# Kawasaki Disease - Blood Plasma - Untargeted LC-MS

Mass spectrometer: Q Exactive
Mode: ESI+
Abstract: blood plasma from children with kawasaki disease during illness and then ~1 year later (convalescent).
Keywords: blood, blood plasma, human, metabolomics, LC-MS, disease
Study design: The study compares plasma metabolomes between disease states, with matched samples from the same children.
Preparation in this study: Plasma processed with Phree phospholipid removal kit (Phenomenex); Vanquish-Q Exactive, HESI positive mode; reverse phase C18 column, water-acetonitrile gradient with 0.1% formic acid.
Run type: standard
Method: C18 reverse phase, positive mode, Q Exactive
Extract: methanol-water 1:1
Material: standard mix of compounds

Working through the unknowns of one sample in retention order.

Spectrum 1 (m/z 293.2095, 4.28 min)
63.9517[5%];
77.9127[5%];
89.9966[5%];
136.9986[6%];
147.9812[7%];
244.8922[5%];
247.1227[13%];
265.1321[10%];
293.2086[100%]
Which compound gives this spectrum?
Best ion formula, uncertain: C16H30NaO3+. Another ion of the same compound would help confirm this.

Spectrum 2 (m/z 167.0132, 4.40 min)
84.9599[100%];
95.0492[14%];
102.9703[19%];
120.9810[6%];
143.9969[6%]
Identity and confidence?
Likely inorganic or metal-containing ion.

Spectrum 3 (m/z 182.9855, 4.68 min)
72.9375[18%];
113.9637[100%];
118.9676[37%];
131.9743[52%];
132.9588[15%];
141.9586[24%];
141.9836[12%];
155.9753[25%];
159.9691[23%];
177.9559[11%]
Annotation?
Likely inorganic or metal-containing ion.

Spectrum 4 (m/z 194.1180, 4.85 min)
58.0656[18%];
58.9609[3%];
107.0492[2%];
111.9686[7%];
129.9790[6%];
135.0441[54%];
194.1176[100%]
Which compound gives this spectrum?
Best ion formula, uncertain: C11H16NO2+. This spectrum alone may not be enough to confirm it.
Peak assignments: m/z 58.0656 C3H8N+; m/z 107.0492 C7H7O+ loss of C4H9NO; m/z 135.0441 C8H7O2+ loss of C3H9N; m/z 194.1176 C11H16NO2+ (precursor)
Possible structures for C11H16NO2 [M]+ (probability): (4-carboxyphenyl)methyl-trimethylazanium, C[N+](C)(C)Cc1ccc(C(=O)O)cc1 0.41; (3-carboxyphenyl)methyl-trimethylazanium, C[N+](C)(C)Cc1cccc(C(=O)O)c1 0.04; other 0.55

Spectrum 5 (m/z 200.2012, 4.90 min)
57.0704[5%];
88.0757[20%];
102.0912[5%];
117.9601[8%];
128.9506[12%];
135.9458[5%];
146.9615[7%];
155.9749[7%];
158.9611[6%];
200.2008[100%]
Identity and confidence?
[M+H]+ of C12H25NO; a weak lead is Dodecanamide, CCCCCCCCCCCC(N)=O or something close to it.

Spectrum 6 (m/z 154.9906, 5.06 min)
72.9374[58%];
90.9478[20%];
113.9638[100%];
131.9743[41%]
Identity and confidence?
Likely inorganic or metal-containing ion.

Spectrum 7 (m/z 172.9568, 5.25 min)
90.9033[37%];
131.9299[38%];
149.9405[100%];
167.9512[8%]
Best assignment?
Likely inorganic or metal-containing ion.

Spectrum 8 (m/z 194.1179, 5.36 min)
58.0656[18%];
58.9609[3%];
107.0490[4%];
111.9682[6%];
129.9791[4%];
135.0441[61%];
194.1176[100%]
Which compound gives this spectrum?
Best ion formula, uncertain: C11H16NO2+. This spectrum alone may not be enough to confirm it.
Peak assignments: m/z 58.0656 C3H8N+; m/z 107.0490 C7H7O+ loss of C4H9NO; m/z 135.0441 C8H7O2+ loss of C3H9N; m/z 194.1176 C11H16NO2+ (precursor)
Possible structures for C11H16NO2 [M]+ (probability): (4-carboxyphenyl)methyl-trimethylazanium, C[N+](C)(C)Cc1ccc(C(=O)O)cc1 0.41; (3-carboxyphenyl)methyl-trimethylazanium, C[N+](C)(C)Cc1cccc(C(=O)O)c1 0.04; other 0.55

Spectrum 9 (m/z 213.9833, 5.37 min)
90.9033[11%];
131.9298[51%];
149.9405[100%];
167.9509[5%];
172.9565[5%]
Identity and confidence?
Likely inorganic or metal-containing ion.

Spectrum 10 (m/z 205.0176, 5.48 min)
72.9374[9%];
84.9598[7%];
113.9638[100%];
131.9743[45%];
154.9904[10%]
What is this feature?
Likely inorganic or metal-containing ion.

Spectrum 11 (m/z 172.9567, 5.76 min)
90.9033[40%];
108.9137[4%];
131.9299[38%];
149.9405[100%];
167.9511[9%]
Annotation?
Likely inorganic or metal-containing ion.

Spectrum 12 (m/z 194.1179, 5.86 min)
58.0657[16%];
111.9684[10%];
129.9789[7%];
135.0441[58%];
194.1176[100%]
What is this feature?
Best ion formula, uncertain: C11H16NO2+. This spectrum alone may not be enough to confirm it.
Peak assignments: m/z 58.0657 C3H8N+; m/z 135.0441 C8H7O2+ loss of C3H9N; m/z 194.1176 C11H16NO2+ (precursor)
Possible structures for C11H16NO2 [M]+ (probability): (4-carboxyphenyl)methyl-trimethylazanium, C[N+](C)(C)Cc1ccc(C(=O)O)cc1 0.41; (3-carboxyphenyl)methyl-trimethylazanium, C[N+](C)(C)Cc1cccc(C(=O)O)c1 0.04; other 0.55

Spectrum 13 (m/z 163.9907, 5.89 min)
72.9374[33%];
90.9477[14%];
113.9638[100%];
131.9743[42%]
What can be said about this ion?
Likely inorganic or metal-containing ion.

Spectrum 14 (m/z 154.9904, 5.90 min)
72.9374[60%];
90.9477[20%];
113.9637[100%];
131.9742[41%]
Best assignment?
Likely inorganic or metal-containing ion.

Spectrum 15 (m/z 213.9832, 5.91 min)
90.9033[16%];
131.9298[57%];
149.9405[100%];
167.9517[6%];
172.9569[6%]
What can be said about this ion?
Likely inorganic or metal-containing ion.
